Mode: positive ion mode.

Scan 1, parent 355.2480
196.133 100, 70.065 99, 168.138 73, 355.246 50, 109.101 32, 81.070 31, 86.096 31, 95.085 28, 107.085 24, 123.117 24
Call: Candidate ion formulas, none certain: C21H31N4O+ (92% of fragment height); C19H36N2O2P+ (92% of fragment height). The first would be C21H30N4O as [M+H]+. Under C21H31N4O+: main product ions: 168.138 C10H18NO+, 123.117 C9H15+, 109.101 C8H13+, 107.085 C8H11+, 95.085 C7H11+, 86.096 C5H12N+, 81.070 C6H9+, 70.065 C4H8N+. Retention time: 3.0 min.

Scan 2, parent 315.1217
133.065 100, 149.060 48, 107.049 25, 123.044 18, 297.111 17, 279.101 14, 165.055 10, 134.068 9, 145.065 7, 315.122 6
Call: Tentatively 6-Hydroxyenterolactone, O=C1OCC(Cc2cccc(O)c2)C1Cc1cc(O)ccc1O or a related isomer (C18H18O5, [M+H]+). Confidence 0.52. Retention time: 3.0 min.
Structure candidates for C18H18O5 [M+H]+, most likely first: 5-Hydroxyenterolactone, O=C1OCC(Cc2cccc(O)c2)C1Cc1cc(O)cc(O)c1, p=26%; 4'-Hydroxyenterolactone, O=C1OCC(Cc2ccc(O)c(O)c2)C1Cc1cccc(O)c1, p=10%; 4-Hydroxyenterolactone, O=C1OCC(Cc2cccc(O)c2)C1Cc1ccc(O)c(O)c1, p=8%; 6'-Hydroxyenterolactone, O=C1OCC(Cc2cc(O)ccc2O)C1Cc1cccc(O)c1, p=4%; 6-Hydroxyenterolactone, O=C1OCC(Cc2cccc(O)c2)C1Cc1cc(O)ccc1O, p=4%; none of these, p=48%
Fragment ions: 107.049 C7H7O+; 123.044 C7H7O2+; 133.065 C9H9O+; 145.065 C10H9O+; 149.060 C9H9O2+; 165.055 C9H9O3+; 279.101 C18H15O3+ (2 H2O lost); 297.111 C18H17O4+ (H2O lost); 315.122 C18H19O5+ (precursor)

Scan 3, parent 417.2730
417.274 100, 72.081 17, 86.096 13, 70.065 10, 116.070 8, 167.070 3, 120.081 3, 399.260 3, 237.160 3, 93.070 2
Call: Candidate ion formulas, none certain: C24H37N2O4+ (84% of fragment height). The first would be C24H36N2O4 as [M+H]+. Under C24H37N2O4+: peaks explained: 237.160 C13H21N2O2+, 167.070 C9H11O3+, 120.081 C8H10N+, 116.070 C5H10NO2+, 93.070 C7H9+, 86.096 C5H12N+, 72.081 C4H10N+, 70.065 C4H8N+. Retention time: 2.9 min.

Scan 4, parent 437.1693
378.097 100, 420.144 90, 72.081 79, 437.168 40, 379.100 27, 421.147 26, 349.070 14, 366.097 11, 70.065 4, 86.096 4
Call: Tentative composition C24H25N2O6+. Confidence 0.82. Retention time: 2.9 min.
Fragment ions: 70.065 C4H8N+; 72.081 C4H10N+; 86.096 C5H12N+; 349.070 C20H13O6+ (C4H12N2 lost); 366.097 C20H16NO6+ (C4H9N lost); 378.097 C21H16NO6+ (C3H9N lost); 420.144 C24H22NO6+ (NH3 lost); 437.168 C24H25N2O6+ (precursor)

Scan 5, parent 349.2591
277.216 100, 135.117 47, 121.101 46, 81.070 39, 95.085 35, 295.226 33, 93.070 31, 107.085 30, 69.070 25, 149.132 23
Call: Fragments with one fitting formula: 149.132 C11H17+, 135.117 C10H15+, 121.101 C9H13+, 107.085 C8H11+, 95.085 C7H11+, 93.070 C7H9+, 81.070 C6H9+, 69.070 C5H9+. Candidate ion formulas, none certain: C19H33N4O2+ (92% of fragment height). Retention time: 3.0 min.

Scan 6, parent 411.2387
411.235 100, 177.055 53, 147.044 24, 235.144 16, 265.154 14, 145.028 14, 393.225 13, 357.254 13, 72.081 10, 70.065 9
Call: Fragments with one fitting formula: 72.081 C4H10N+, 70.065 C4H8N+. Commonly read as 70.065 (proline immonium), though other structures fit. Candidate ion formulas, none certain: C23H31N4O3+ (73% of fragment height). Retention time: 3.0 min.

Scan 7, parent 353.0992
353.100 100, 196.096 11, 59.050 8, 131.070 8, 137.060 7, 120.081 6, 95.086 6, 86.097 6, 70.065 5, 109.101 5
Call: Fragments with one fitting formula: 120.081 C8H10N+, 109.101 C8H13+, 95.086 C7H11+, 86.097 C5H12N+, 70.065 C4H8N+, 59.050 C3H7O+. Commonly read as 120.081 (phenylalanine immonium), 86.097 (leucine or isoleucine immonium), 70.065 (proline immonium), though other structures fit. Candidate ion formulas, none certain: C15H17N2O8+ (100% of fragment height). Retention time: 2.9 min.

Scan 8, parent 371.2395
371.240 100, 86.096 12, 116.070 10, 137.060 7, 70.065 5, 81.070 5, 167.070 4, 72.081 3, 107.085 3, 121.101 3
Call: Fragments with one fitting formula: 121.101 C9H13+, 116.070 C5H10NO2+, 107.085 C8H11+, 86.096 C5H12N+, 81.070 C6H9+, 72.081 C4H10N+, 70.065 C4H8N+. Commonly read as 86.096 (leucine or isoleucine immonium), 70.065 (proline immonium), though other structures fit. Retention time: 3.0 min.

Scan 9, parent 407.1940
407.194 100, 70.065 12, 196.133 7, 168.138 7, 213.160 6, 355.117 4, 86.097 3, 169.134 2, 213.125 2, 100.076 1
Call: Ion C22H28N2NaO4+, likely [M+Na]+ of C22H28N2O4; structure open. This ion alone may not settle the call. Confidence 0.85. Retention time: 3.0 min.
Fragment ions: 70.065 C4H8N+; 86.097 C5H12N+; 100.076 C5H10NO+; 168.138 C10H18NO+; 169.134 C9H17N2O+; 196.133 C11H18NO2+; 213.160 C11H21N2O2+; 407.194 C22H28N2NaO4+ (precursor)

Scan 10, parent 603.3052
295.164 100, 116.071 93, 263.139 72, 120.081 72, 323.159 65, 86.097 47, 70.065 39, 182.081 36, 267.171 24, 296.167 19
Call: Ion C30H43N4O9+, likely [M+H]+ of C30H42N4O9; structure open. Likely class: Carboxylic acids and derivatives. Confidence 0.89. Retention time: 3.0 min.
Fragment ions: 70.065 C4H8N+; 86.097 C5H12N+; 116.071 C5H10NO2+; 120.081 C8H10N+; 182.081 C9H12NO3+; 263.139 C14H19N2O3+; 267.171 C14H23N2O3+; 295.164 C15H23N2O4+; 323.159 C16H23N2O5+

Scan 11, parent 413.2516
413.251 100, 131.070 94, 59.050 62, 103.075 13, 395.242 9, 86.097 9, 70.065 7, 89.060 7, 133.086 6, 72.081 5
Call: Fragments with one fitting formula: 89.060 C4H9O2+, 86.097 C5H12N+, 72.081 C4H10N+, 70.065 C4H8N+, 59.050 C3H7O+. Retention time: 2.9 min.

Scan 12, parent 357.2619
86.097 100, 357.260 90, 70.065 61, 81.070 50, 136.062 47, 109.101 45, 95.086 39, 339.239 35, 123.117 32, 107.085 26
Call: Fragments with one fitting formula: 123.117 C9H15+, 109.101 C8H13+, 107.085 C8H11+, 95.086 C7H11+, 86.097 C5H12N+, 81.070 C6H9+, 70.065 C4H8N+. Commonly read as 86.097 (leucine or isoleucine immonium), 70.065 (proline immonium), though other structures fit. Retention time: 2.9 min.

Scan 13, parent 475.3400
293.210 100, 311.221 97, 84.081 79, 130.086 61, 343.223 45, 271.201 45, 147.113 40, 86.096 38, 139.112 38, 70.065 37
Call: Fragments with one fitting formula: 147.113 C6H15N2O2+, 86.096 C5H12N+, 84.081 C5H10N+, 70.065 C4H8N+. Commonly read as 86.096 (leucine or isoleucine immonium), 84.081 (lysine or pipecolate immonium), 70.065 (proline immonium), though other structures fit. Retention time: 3.0 min.

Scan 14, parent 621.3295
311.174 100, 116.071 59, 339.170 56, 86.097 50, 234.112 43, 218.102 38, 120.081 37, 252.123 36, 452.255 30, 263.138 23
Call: Fragments with one fitting formula: 120.081 C8H10N+, 116.071 C5H10NO2+, 86.097 C5H12N+. Commonly read as 120.081 (phenylalanine immonium), 86.097 (leucine or isoleucine immonium), though other structures fit. Retention time: 2.9 min.

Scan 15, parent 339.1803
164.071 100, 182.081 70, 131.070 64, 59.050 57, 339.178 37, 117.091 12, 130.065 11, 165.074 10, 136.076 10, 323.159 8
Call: Tentative composition C18H27O6+. The call may need more than this one scan. Some main peaks are unassigned, so the spectrum may be mixed. Retention time: 2.8 min.

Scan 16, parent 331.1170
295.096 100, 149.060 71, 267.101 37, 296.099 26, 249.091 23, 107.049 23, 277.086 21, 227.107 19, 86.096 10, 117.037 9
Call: Tentative composition C18H19O6+. This ion alone may not settle the call. Confidence 0.89. Retention time: 2.9 min.
Fragment ions: 107.049 C7H7O+; 149.060 C9H9O2+; 227.107 C15H15O2+; 249.091 C17H13O2+ (CH6O4 lost); 267.101 C17H15O3+ (CH2O2 + H2O lost); 277.086 C18H13O3+ (3 H2O lost); 295.096 C18H15O4+ (2 H2O lost)

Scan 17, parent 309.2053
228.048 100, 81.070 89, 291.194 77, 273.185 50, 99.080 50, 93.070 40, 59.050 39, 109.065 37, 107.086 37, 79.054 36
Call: Losses from the precursor: H2O to 291.194, 2 H2O to 273.185. Fragments with one fitting formula: 107.086 C8H11+, 93.070 C7H9+, 81.070 C6H9+, 79.054 C6H7+, 59.050 C3H7O+. Retention time: 3.0 min.

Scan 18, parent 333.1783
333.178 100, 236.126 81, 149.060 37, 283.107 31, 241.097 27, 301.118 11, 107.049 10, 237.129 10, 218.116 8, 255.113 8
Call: Ion C16H26N2NaO4+, likely [M+Na]+ of C16H26N2O4; structure open. Confidence 0.89. Retention time: 3.0 min.
Fragment ions: 107.049 C7H7O+; 149.060 C9H9O2+; 218.116 C11H17NNaO2+; 236.126 C11H19NNaO3+ (C5H7NO lost); 333.178 C16H26N2NaO4+ (precursor)

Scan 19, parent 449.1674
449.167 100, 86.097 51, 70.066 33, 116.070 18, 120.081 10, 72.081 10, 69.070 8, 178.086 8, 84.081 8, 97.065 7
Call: Fragments with one fitting formula: 120.081 C8H10N+, 116.070 C5H10NO2+, 86.097 C5H12N+, 84.081 C5H10N+, 72.081 C4H10N+, 70.066 C4H8N+, 69.070 C5H9+. Commonly read as 120.081 (phenylalanine immonium), 86.097 (leucine or isoleucine immonium), 70.066 (proline immonium), though other structures fit. Retention time: 2.9 min.

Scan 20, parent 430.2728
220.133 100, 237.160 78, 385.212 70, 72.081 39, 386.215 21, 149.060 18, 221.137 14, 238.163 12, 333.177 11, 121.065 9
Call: Fragments with one fitting formula: 72.081 C4H10N+. Retention time: 3.0 min.

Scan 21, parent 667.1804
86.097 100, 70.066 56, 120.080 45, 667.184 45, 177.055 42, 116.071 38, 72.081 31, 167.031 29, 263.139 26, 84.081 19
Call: Fragments with one fitting formula: 120.080 C8H10N+, 116.071 C5H10NO2+, 86.097 C5H12N+, 84.081 C5H10N+, 72.081 C4H10N+, 70.066 C4H8N+. Commonly read as 120.080 (phenylalanine immonium), 86.097 (leucine or isoleucine immonium), 84.081 (lysine or pipecolate immonium), though other structures fit. Retention time: 2.9 min.

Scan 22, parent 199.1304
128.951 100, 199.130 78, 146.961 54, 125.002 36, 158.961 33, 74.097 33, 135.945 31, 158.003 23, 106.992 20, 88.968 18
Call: Tentative composition C9H20NaO3+. This ion alone may not settle the call. Some main peaks are unassigned, so the spectrum may be mixed. Retention time: 2.9 min.

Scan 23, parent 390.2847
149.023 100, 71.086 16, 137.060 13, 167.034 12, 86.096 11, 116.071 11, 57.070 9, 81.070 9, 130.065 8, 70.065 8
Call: Tentative composition C20H40NO6+. A better scan would help confirm this. Confidence 0.65. Retention time: 3.0 min.
Fragment ions: 57.070 C4H9+; 71.086 C5H11+; 81.070 C6H9+; 137.060 C8H9O2+; 149.023 C8H5O3+; 167.034 C8H7O4+

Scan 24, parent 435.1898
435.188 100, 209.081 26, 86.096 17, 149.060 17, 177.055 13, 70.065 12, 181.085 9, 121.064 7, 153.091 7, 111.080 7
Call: Ion C23H28N2NaO5+, likely [M+Na]+ of C23H28N2O5; structure open. This ion alone may not settle the call. Confidence 0.76. Retention time: 3.0 min.
Fragment ions: 70.065 C4H8N+; 86.096 C5H12N+; 111.080 C7H11O+; 121.064 C8H9O+; 149.060 C9H9O2+; 153.091 C9H13O2+; 177.055 C10H9O3+; 181.085 C10H13O3+; 209.081 C11H13O4+; 435.188 C23H28N2NaO5+ (precursor)

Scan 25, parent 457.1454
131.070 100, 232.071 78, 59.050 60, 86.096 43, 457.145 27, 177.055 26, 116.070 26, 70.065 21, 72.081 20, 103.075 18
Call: Fragments with one fitting formula: 116.070 C5H10NO2+, 86.096 C5H12N+, 72.081 C4H10N+, 70.065 C4H8N+, 59.050 C3H7O+. Commonly read as 86.096 (leucine or isoleucine immonium), 70.065 (proline immonium), though other structures fit. Candidate ion formulas, none certain: C19H25N2O11+ (91% of fragment height). Retention time: 3.0 min.

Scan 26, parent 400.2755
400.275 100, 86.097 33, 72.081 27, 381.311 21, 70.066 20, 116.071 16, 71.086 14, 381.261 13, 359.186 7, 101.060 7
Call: Fragments with one fitting formula: 116.071 C5H10NO2+, 86.097 C5H12N+, 72.081 C4H10N+, 71.086 C5H11+, 70.066 C4H8N+. Commonly read as 86.097 (leucine or isoleucine immonium), 70.066 (proline immonium), though other structures fit. Retention time: 2.9 min.

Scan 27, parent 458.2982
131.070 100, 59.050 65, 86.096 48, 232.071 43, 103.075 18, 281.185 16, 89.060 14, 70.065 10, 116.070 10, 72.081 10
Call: Tentative composition C20H44NO10+. Confidence 0.54. Retention time: 3.0 min.
Fragment ions: 59.050 C3H7O+; 89.060 C4H9O2+; 103.075 C5H11O2+; 131.070 C6H11O3+

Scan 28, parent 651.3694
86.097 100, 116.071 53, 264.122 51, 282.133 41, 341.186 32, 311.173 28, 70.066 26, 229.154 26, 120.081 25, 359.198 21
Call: Fragments with one fitting formula: 120.081 C8H10N+, 116.071 C5H10NO2+, 86.097 C5H12N+, 70.066 C4H8N+. Commonly read as 120.081 (phenylalanine immonium), 86.097 (leucine or isoleucine immonium), 70.066 (proline immonium), though other structures fit. Retention time: 2.9 min.

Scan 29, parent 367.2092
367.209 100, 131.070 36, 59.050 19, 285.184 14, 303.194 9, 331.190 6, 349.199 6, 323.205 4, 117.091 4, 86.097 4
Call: Losses from the precursor: H2O to 349.199, 2 H2O to 331.190, CH2O2 + H2O to 303.194. Fragments with one fitting formula: 86.097 C5H12N+, 59.050 C3H7O+. Retention time: 2.9 min.

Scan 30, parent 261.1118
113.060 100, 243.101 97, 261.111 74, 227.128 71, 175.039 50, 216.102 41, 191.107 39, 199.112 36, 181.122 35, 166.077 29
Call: Ion C15H17O4+, likely [M+H]+ of C15H16O4; structure open. Confidence 0.87. Retention time: 3.0 min.
Fragment ions: 113.060 C6H9O2+; 166.077 C13H10+•; 175.039 C10H7O3+ (C5H10O lost); 191.107 C12H15O2+ (C3H2O2 lost); 199.112 C14H15O+ (CH2O3 lost); 243.101 C15H15O3+ (H2O lost); 261.111 C15H17O4+ (precursor)

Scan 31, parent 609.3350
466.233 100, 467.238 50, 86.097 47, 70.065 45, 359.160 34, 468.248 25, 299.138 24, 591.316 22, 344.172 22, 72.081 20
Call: Fragments with one fitting formula: 86.097 C5H12N+, 72.081 C4H10N+, 70.065 C4H8N+. Commonly read as 86.097 (leucine or isoleucine immonium), 70.065 (proline immonium), though other structures fit. Retention time: 3.0 min.

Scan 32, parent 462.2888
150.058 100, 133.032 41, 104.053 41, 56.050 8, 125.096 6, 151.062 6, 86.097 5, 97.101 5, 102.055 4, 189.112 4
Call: Tentative composition C23H44NO6S+. Confidence 0.72. Retention time: 2.9 min.
Fragment ions: 56.050 C3H6N+; 86.097 C5H12N+; 97.101 C7H13+; 102.055 C4H8NO2+; 104.053 C4H10NS+; 125.096 C8H13O+; 133.032 C5H9O2S+; 150.058 C5H12NO2S+

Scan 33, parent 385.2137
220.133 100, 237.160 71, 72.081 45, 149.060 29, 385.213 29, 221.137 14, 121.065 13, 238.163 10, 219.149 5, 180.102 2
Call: Tentative composition C22H29N2O4+. A better scan would help confirm this. Confidence 0.69. Retention time: 2.9 min.
Fragment ions: 72.081 C4H10N+; 121.065 C8H9O+; 149.060 C9H9O2+; 219.149 C13H19N2O+; 220.133 C13H18NO2+; 237.160 C13H21N2O2+; 385.213 C22H29N2O4+ (precursor)

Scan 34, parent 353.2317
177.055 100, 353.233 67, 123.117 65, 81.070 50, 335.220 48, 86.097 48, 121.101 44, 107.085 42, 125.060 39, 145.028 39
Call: Fragments with one fitting formula: 123.117 C9H15+, 121.101 C9H13+, 107.085 C8H11+, 86.097 C5H12N+, 81.070 C6H9+. Commonly read as 86.097 (leucine or isoleucine immonium), though other structures fit. Retention time: 3.0 min.

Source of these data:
Sample origin: Mus musculus
Mass spectrometer: Q Exactive
Material: feces
Strain: C57BL/6N
Method: C18 UHPLC, Q Exactive, positive mode
Data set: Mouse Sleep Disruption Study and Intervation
